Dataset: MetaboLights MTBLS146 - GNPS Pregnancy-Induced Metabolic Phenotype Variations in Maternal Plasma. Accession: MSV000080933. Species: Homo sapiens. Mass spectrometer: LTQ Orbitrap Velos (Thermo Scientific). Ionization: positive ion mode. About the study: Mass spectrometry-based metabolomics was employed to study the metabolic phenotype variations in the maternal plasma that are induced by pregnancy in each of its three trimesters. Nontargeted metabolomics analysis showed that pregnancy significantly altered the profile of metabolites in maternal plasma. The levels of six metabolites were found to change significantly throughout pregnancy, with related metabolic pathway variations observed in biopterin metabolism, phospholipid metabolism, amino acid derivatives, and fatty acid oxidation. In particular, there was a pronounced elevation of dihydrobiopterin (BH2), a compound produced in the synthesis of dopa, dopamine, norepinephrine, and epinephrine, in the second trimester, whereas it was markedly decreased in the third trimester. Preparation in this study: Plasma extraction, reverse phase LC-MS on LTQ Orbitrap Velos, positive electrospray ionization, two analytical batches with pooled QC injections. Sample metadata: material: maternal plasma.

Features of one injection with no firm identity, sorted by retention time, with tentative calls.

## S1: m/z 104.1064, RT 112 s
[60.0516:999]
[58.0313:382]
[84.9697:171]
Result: Ion formula probably C5H14NO+. Some main peaks are unassigned, so the spectrum may be mixed.

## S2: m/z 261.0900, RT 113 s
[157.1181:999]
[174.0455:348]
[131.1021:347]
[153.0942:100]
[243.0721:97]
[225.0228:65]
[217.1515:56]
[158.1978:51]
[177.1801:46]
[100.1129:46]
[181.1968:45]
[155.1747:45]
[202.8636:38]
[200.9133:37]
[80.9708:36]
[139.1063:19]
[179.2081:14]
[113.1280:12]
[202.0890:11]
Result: Ion formula probably C8H18N2NaO4S+. A better scan would help confirm this.

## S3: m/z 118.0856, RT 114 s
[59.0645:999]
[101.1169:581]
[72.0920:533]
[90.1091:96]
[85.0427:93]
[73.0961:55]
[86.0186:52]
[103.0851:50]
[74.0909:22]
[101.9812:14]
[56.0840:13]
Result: Ion formula probably C5H12NO2+. Some main peaks are unassigned, so the spectrum may be mixed.

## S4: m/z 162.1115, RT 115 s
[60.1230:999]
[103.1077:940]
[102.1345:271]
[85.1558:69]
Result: Ion formula probably C7H16NO3+. A better scan would help confirm this. Some main peaks are unassigned, so the spectrum may be mixed.

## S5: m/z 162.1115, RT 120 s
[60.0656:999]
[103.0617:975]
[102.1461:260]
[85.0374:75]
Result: Ion formula probably C7H16NO3+. Some main peaks are unassigned, so the spectrum may be mixed.

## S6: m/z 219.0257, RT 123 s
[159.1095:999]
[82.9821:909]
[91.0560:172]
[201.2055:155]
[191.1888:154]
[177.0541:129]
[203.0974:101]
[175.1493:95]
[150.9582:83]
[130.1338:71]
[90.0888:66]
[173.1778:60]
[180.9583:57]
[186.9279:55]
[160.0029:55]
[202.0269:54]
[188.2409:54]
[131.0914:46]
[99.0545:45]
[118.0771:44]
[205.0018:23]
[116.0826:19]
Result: Likely inorganic or metal-containing ion. A better scan would help confirm this. Estimated probability 0.77.

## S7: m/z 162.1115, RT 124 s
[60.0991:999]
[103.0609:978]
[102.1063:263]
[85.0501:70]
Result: Ion formula probably C7H16NO3+. A better scan would help confirm this. Some main peaks are unassigned, so the spectrum may be mixed.

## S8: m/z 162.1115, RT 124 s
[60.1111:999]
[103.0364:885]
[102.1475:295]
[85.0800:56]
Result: Ion formula probably C7H16NO3+. A better scan would help confirm this. Some main peaks are unassigned, so the spectrum may be mixed.
